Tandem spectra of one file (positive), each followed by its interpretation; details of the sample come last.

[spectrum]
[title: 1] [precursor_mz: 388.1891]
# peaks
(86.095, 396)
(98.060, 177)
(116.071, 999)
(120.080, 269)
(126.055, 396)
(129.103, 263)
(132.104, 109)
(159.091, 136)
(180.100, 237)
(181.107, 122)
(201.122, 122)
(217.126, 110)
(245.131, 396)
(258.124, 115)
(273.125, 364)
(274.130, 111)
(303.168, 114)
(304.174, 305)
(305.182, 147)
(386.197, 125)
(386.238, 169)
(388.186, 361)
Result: Likely formula C20H25N3O5 ([M+H]+, ion C20H26N3O5+). Class: Carboxylic acids and derivatives. A better scan would help confirm this. Elutes at 3.3 min.
Structure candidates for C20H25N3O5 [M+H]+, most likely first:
O=CN1CCCC1C(=O)NC(Cc1ccccc1)C(=O)N1CCCC1C(=O)O (in silico): 18%
not listed: 82%
Annotated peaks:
m/z 98.060 C5H8NO+
m/z 116.071 C5H10NO2+
m/z 120.080 C8H10N+
m/z 126.055 C6H8NO2+
m/z 129.103 C6H13N2O+
m/z 159.091 C10H11N2+
m/z 181.107 C7H17O5+
m/z 245.131 C19H17+
m/z 258.124 C14H16N3O2+
m/z 303.168 C17H23N2O3+ (C3H3NO2 lost)
m/z 388.186 C20H26N3O5+ (precursor)

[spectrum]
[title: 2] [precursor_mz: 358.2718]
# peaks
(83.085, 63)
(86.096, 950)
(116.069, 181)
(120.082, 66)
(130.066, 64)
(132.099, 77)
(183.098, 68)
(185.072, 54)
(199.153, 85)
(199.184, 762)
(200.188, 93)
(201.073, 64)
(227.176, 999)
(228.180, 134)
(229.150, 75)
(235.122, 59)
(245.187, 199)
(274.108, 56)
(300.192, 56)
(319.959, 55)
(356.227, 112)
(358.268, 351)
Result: Likely formula C18H35N3O4 ([M+H]+, ion C18H36N3O4+). A better scan would help confirm this. Elutes at 3.3 min.
Annotated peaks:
m/z 83.085 C6H11+
m/z 86.096 C5H12N+
m/z 130.066 C9H8N+
m/z 227.176 C12H23N2O2+
m/z 245.187 C12H25N2O3+
m/z 300.192 C14H26N3O4+ (C4H10 lost)
m/z 358.268 C18H36N3O4+ (precursor)

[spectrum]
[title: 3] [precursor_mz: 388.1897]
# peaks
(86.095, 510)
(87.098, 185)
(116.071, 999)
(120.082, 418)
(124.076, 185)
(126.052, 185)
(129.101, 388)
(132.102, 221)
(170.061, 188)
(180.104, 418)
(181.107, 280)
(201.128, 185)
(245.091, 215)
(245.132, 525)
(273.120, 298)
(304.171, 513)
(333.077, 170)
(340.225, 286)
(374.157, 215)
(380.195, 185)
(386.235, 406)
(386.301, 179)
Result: Likely formula C20H25N3O5 ([M+H]+, ion C20H26N3O5+). Class: Carboxylic acids and derivatives. A better scan would help confirm this. Elutes at 3.3 min.
Structure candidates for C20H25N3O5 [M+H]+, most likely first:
O=CN1CCCC1C(=O)NC(Cc1ccccc1)C(=O)N1CCCC1C(=O)O (in silico): 18%
not listed: 82%
Annotated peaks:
m/z 116.071 C5H10NO2+
m/z 120.082 C8H10N+
m/z 124.076 C7H10NO+
m/z 129.101 C6H13N2O+
m/z 132.102 C6H14NO2+
m/z 170.061 C11H8NO+
m/z 181.107 C7H17O5+
m/z 201.128 C14H17O+
m/z 245.091 C13H13N2O3+
m/z 245.132 C19H17+

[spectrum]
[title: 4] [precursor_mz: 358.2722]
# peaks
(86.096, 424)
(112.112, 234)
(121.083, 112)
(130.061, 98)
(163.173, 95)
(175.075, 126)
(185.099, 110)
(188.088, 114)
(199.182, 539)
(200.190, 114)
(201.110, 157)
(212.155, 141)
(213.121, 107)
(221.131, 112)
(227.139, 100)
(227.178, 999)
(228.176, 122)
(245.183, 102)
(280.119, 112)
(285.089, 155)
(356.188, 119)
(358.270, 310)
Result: Likely formula C18H35N3O4 ([M+H]+, ion C18H36N3O4+). A better scan would help confirm this. Elutes at 3.3 min.
Annotated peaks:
m/z 86.096 C5H12N+
m/z 112.112 C7H14N+
m/z 130.061 C4H8N3O2+
m/z 175.075 C11H11O2+
m/z 199.182 C11H23N2O+
m/z 227.139 C11H19N2O3+
m/z 228.176 C16H22N+
m/z 358.270 C18H36N3O4+ (precursor)

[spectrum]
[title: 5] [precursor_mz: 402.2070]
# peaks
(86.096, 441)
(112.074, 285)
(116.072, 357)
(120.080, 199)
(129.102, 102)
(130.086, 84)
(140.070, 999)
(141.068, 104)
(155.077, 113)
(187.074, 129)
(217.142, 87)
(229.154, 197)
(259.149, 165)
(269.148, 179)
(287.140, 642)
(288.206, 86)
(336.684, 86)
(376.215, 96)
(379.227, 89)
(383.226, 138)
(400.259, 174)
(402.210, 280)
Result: Likely formula C21H27N3O5 ([M+H]+, ion C21H28N3O5+). A better scan would help confirm this. Elutes at 3.4 min.
Annotated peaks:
m/z 86.096 C5H12N+
m/z 120.080 C8H10N+
m/z 129.102 C6H13N2O+
m/z 130.086 C6H12NO2+
m/z 140.070 C7H10NO2+
m/z 229.154 C11H21N2O3+
m/z 259.149 C20H19+
m/z 269.148 C13H21N2O4+
m/z 287.140 C16H19N2O3+
m/z 288.206 C17H26N3O+

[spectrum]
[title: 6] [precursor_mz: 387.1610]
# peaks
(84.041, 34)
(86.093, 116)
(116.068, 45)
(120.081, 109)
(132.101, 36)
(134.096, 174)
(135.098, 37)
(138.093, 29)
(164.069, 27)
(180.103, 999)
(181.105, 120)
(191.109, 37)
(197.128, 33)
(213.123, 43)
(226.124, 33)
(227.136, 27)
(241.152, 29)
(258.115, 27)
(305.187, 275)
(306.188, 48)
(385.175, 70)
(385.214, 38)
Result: Fragments with one fitting formula: 134.096 C9H12N+, 120.081 C8H10N+. No confident formula. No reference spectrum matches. Elutes at 3.4 min.

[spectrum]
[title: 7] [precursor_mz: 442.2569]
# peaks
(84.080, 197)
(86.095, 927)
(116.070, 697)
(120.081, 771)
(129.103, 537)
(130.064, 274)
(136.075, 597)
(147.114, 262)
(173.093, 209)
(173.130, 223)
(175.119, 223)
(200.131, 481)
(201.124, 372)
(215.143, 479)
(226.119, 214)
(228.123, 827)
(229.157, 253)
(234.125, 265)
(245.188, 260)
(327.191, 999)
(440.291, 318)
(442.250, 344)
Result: [M+H]+ of C21H35N3O7; a weak lead is COC(=O)CCC(=O)NC(CC(C)C)C(=O)NC(C(=O)N1CCCC1C(=O)O)C(C)C or something close to it. Class: Carboxylic acids and derivatives. A better scan would help confirm this. Elutes at 3.4 min.
Structure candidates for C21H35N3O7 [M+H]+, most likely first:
COC(=O)CCC(=O)NC(CC(C)C)C(=O)NC(C(=O)N1CCCC1C(=O)O)C(C)C: 9%
CC(C)CC(NC(=O)CCCC(=O)O)C(=O)NC(C(=O)N1CCCC1C(=O)O)C(C)C (in silico): 3%
not listed: 88%
Annotated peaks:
m/z 84.080 C5H10N+
m/z 116.070 C5H10NO2+
m/z 120.081 C8H10N+
m/z 129.103 C6H13N2O+
m/z 130.064 C9H8N+
m/z 136.075 C8H10NO+
m/z 147.114 C6H15N2O2+
m/z 173.093 C7H13N2O3+
m/z 201.124 C9H17N2O3+
m/z 215.143 C15H19O+
m/z 226.119 C10H16N3O3+
m/z 228.123 C11H18NO4+
m/z 234.125 C12H16N3O2+
m/z 245.188 C12H25N2O3+
m/z 327.191 C16H27N2O5+
m/z 442.250 C21H36N3O7+ (precursor)

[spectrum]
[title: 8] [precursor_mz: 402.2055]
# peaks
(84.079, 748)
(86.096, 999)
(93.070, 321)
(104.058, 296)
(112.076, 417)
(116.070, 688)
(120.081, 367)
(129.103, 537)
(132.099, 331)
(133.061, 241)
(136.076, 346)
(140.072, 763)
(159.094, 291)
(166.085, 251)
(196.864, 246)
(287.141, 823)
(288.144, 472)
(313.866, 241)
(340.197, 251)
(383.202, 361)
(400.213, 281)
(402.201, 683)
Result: Likely formula C21H27N3O5 ([M+H]+, ion C21H28N3O5+). A better scan would help confirm this. Elutes at 3.5 min.
Annotated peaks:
m/z 84.079 C5H10N+
m/z 86.096 C5H12N+
m/z 93.070 C7H9+
m/z 112.076 C6H10NO+
m/z 116.070 C5H10NO2+
m/z 120.081 C8H10N+
m/z 129.103 C6H13N2O+
m/z 133.061 C4H9N2O3+
m/z 136.076 C8H10NO+
m/z 402.201 C21H28N3O5+ (precursor)

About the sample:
Sample origin: Mus musculus
MS platform: maXis
Study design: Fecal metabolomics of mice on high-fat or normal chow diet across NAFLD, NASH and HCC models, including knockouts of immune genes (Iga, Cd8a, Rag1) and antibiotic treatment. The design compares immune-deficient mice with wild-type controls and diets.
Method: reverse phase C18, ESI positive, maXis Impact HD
Treatment: high-fat diet
Material: feces
Time: 11 months
Extract: ethanol-water (9:1)
Health: obese no IgA
Antibiotics: none
Genotype: Iga knockout
Strain: C57Bl/6
Dataset: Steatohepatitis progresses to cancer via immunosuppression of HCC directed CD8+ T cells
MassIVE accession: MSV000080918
